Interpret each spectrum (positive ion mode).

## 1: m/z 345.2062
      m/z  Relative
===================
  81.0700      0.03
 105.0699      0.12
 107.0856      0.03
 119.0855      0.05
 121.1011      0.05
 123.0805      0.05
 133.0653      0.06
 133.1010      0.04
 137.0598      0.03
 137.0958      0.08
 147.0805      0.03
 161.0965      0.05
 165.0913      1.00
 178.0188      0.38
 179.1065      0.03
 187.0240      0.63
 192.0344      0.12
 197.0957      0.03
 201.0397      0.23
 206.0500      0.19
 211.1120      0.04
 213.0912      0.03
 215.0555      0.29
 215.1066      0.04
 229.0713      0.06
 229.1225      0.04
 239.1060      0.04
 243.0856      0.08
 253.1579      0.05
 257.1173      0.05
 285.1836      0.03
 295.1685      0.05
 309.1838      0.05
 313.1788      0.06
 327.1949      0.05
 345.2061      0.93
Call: The ion is C21H29O4+. It comes off at 535 s.

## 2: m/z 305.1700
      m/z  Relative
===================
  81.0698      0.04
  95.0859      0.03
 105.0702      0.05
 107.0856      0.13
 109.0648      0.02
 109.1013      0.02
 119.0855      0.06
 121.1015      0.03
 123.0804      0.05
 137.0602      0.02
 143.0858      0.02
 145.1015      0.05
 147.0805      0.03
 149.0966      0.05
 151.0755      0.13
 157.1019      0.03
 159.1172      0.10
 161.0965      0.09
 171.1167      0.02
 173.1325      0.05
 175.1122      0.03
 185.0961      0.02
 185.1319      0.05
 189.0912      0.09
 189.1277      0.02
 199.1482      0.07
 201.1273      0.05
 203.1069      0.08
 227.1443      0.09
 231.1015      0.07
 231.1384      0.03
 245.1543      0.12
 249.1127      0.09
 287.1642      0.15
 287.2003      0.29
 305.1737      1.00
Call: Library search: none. No confident formula. Low-mass fragments fit 173.1325 C13H17+, 171.1167 C13H15+, 159.1172 C12H15+, 157.1019 C12H13+, 149.0966 C10H13O+, 145.1015 C11H13+, 143.0858 C11H11+, 123.0804 C8H11O+, 121.1015 C9H13+, 119.0855 C9H11+, 109.1013 C8H13+, 109.0648 C7H9O+, 107.0856 C8H11+, 105.0702 C8H9+, 95.0859 C7H11+, 81.0698 C6H9+. It comes off at 535 s.

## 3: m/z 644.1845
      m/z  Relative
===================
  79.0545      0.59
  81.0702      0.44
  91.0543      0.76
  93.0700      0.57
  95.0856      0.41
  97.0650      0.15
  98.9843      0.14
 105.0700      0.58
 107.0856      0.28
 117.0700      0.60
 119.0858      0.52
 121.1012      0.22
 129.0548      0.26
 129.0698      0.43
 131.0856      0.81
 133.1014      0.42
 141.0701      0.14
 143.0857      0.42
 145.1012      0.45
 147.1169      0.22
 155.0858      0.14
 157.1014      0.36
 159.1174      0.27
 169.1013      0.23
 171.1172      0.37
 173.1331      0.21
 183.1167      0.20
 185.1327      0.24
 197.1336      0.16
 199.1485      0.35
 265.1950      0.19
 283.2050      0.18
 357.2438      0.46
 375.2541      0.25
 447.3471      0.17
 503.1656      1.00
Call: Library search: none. Ranked ion formulas (unconfirmed): C27H34NO17+ (score 0.50, explains 100%); C24H38NO17S+ (score 0.10, explains 100%). Neutral losses: C2H8NO4P to 503.1656. Low-mass fragments fit 173.1331 C13H17+, 171.1172 C13H15+, 169.1013 C13H13+, 159.1174 C12H15+, 157.1014 C12H13+, 155.0858 C12H11+, 147.1169 C11H15+, 145.1012 C11H13+, 143.0857 C11H11+, 141.0701 C11H9+, 133.1014 C10H13+, 131.0856 C10H11+, 129.0698 C10H9+, 129.0548 C6H9O3+, 121.1012 C9H13+, 119.0858 C9H11+, 117.0700 C9H9+, 107.0856 C8H11+, 105.0700 C8H9+, 97.0650 C6H9O+, 95.0856 C7H11+, 93.0700 C7H9+, 91.0543 C7H7+, 81.0702 C6H9+, 79.0545 C6H7+. It comes off at 535 s.

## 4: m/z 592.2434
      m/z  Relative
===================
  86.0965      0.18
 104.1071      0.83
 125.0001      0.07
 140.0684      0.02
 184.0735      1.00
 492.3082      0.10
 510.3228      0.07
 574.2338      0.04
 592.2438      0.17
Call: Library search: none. No confident formula. Low-mass fragments fit 104.1071 C5H14NO+, 86.0965 C5H12N+. It comes off at 540 s.

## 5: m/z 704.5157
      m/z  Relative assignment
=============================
  89.0597      0.31 C4H9O2+
  99.0803      0.05 C6H11O+
 101.0599      0.20 C5H9O2+
 103.0755      1.00 C5H11O2+
 104.1074      0.05
 115.0756      0.20 C6H11O2+
 117.0913      0.62 C6H13O2+
 140.0687      0.06
 147.1015      0.17 C7H15O3+
 161.1172      0.42 C8H17O3+
 175.1329      0.16 C9H19O3+
 194.8264      0.04
 219.1596      0.09 C11H23O4+
 280.0611      0.03
 321.9719      0.04
 331.1508      0.04
 447.3483      0.09
 488.1644      0.05
 541.7746      0.04
Call: Likely formula C34H70O13 ([M+NH4]+, ion C34H74NO13+). Likely class: Organooxygen compounds. It comes off at 540 s.

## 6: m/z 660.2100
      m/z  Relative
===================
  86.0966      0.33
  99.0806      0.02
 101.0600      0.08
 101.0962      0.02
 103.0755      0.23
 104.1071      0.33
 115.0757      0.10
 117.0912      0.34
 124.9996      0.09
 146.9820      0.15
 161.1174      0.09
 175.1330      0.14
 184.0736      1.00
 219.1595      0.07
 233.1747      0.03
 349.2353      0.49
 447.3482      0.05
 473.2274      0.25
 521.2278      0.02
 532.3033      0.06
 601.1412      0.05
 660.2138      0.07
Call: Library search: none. No confident formula. Low-mass fragments fit 161.1174 C8H17O3+, 117.0912 C6H13O2+, 115.0757 C6H11O2+, 104.1071 C5H14NO+, 103.0755 C5H11O2+, 101.0600 C5H9O2+, 86.0966 C5H12N+. It comes off at 541 s.

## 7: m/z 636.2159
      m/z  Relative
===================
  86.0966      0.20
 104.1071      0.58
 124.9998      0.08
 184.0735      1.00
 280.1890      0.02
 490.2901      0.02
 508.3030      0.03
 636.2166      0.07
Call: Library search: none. No confident formula. Low-mass fragments fit 104.1071 C5H14NO+, 86.0966 C5H12N+. It comes off at 544 s.

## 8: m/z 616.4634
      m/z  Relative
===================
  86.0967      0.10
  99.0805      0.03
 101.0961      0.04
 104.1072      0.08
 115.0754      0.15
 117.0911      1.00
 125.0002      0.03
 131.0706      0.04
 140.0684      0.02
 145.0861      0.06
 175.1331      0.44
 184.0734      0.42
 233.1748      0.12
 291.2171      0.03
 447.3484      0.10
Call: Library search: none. No confident formula. Low-mass fragments fit 145.0861 C7H13O3+, 117.0911 C6H13O2+, 115.0754 C6H11O2+, 104.1072 C5H14NO+, 86.0967 C5H12N+. It comes off at 547 s.

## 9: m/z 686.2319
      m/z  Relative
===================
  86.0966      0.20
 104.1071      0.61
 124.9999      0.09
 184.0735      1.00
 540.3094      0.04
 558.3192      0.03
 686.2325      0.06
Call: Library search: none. No confident formula. Low-mass fragments fit 104.1071 C5H14NO+, 86.0966 C5H12N+. It comes off at 548 s.

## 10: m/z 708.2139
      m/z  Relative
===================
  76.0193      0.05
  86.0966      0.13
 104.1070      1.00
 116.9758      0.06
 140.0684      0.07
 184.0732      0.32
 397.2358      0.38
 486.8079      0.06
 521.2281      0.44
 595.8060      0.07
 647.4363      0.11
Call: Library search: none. No confident formula. Low-mass fragments fit 104.1070 C5H14NO+, 86.0966 C5H12N+. It comes off at 549 s.

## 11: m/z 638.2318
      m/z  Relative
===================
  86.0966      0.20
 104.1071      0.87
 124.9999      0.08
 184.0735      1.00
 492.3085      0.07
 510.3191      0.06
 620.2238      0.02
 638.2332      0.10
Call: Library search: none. No confident formula. Low-mass fragments fit 104.1071 C5H14NO+, 86.0966 C5H12N+. It comes off at 555 s.

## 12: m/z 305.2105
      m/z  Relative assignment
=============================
  79.0545      0.22   C6H7+
  81.0701      0.23   C6H9+
  83.0856      0.04  C6H11+
  91.0544      0.37   C7H7+
  93.0700      0.31   C7H9+
  95.0494      0.04  C6H7O+
  95.0857      0.16  C7H11+
  97.0650      0.06  C6H9O+
 105.0700      0.65   C8H9+
 107.0857      0.21 C8H11+ (loss of C11H18O3)
 109.1013      0.06 C8H13+ (loss of C11H16O3)
 117.0699      0.11 C9H9+ (loss of C10H20O3)
 119.0856      0.20 C9H11+ (loss of C10H18O3)
 121.1013      0.28 C9H13+ (loss of C10H16O3)
 122.0812      0.10
 129.0548      0.08 C6H9O3+ (loss of C13H20)
 129.0699      0.07 C10H9+ (loss of C9H20O3)
 131.0857      0.26 C10H11+ (loss of C9H18O3)
 133.1013      0.30 C10H13+ (loss of C9H16O3)
 135.0805      0.04 C9H11O+ (loss of C10H18O2)
 135.1170      0.20 C10H15+ (loss of C9H14O3)
 143.0857      0.09 C11H11+ (loss of C8H18O3)
 145.1013      0.21 C11H13+ (loss of C8H16O3)
 147.1170      0.44 C11H15+ (loss of C8H14O3)
 149.0963      0.08 C10H13O+ (loss of C9H16O2)
 157.1017      0.12 C12H13+ (loss of C7H16O3)
 159.1169      0.07 C12H15+ (loss of C7H14O3)
 161.1327      0.04 C12H17+ (loss of C7H12O3)
 171.1169      0.19 C13H15+ (loss of C6H14O3)
 185.1325      0.07 C14H17+ (loss of C5H12O3)
 187.1483      0.04 C14H19+ (loss of C5H10O3)
 189.1637      0.07 C14H21+ (loss of C5H8O3)
 213.1641      0.38 C16H21+ (loss of C3H8O3)
 231.1746      0.13 C16H23O+ (loss of C3H6O2)
 287.2002      0.04 C19H27O2+ (loss of H2O)
 305.2104      1.00 precursor
Call: A weak lead: MG 16:4, C19H30O4, [M+H-H2O]+. It comes off at 559 s.

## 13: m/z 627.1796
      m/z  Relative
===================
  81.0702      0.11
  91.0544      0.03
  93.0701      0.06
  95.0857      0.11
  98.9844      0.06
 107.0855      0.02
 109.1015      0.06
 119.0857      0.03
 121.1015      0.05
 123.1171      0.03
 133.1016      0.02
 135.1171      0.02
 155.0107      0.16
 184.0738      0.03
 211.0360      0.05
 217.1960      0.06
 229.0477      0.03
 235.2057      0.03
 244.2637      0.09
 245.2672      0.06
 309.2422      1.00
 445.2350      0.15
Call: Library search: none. No confident formula. Low-mass fragments fit 121.1015 C9H13+, 109.1015 C8H13+, 95.0857 C7H11+, 93.0701 C7H9+, 81.0702 C6H9+. It comes off at 562 s.

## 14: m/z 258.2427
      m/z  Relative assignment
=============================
  76.0397      0.11 C2H6NO2+ (loss of C13H26)
  81.0700      0.03 C6H9+ (loss of C9H23NO2)
  83.0857      0.03 C6H11+ (loss of C9H21NO2)
  92.8916      0.02
  94.0649      0.04 C6H8N+ (loss of C9H24O2)
  95.0858      0.04 C7H11+ (loss of C8H21NO2)
 100.0586      0.02
 104.0862      0.02
 104.1071      0.02 C5H14NO+ (loss of C10H18O)
 122.9047      0.03
 140.0685      0.04
 147.0309      0.03
 163.1487      0.03 C12H19+ (loss of C3H13NO2)
 181.1596      0.02 C12H21O+ (loss of C3H11NO)
 193.8905      0.05
 208.7982      0.03
 212.2371      0.28 C14H30N+ (loss of CH2O2)
 226.1813      0.25
 237.1215      0.03
 258.2430      1.00 precursor
Call: Likely formula C15H31NO2 ([M+H]+, ion C15H32NO2+). Likely class: Carboxylic acids and derivatives. It comes off at 564 s.

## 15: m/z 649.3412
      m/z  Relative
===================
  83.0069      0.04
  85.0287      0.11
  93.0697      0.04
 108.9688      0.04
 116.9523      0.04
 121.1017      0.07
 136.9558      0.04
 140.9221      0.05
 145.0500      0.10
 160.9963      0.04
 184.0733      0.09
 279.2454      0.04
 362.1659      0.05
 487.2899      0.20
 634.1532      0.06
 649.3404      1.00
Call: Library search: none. No confident formula. Neutral losses: C6H10O5 to 487.2899. Low-mass fragments fit 145.0500 C6H9O4+, 121.1017 C9H13+, 93.0697 C7H9+, 85.0287 C4H5O2+. It comes off at 570 s.

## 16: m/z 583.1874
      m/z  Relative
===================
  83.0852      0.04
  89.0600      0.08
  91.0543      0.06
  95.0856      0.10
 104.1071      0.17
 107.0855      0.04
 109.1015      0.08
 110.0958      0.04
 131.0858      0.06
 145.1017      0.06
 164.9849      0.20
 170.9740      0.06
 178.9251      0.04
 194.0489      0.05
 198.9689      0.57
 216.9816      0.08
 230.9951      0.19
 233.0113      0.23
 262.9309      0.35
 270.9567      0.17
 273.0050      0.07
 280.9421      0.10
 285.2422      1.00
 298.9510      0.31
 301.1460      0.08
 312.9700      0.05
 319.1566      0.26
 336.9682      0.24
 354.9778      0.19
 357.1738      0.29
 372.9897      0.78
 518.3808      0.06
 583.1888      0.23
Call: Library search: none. No confident formula. Low-mass fragments fit 145.1017 C11H13+, 131.0858 C10H11+, 109.1015 C8H13+, 104.1071 C5H14NO+, 95.0856 C7H11+, 91.0543 C7H7+, 89.0600 C4H9O2+. It comes off at 576 s.

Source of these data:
Source: Pseudo-nitzschia multiseries
Mass spectrometer: Q-Exactive
Study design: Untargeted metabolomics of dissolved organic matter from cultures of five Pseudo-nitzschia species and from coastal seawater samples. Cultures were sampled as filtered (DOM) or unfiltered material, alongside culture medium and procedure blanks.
Material: culture dissolved organic matter
Extract: unfiltered
Data set: Pseudonitzschia Metabolomes
MassIVE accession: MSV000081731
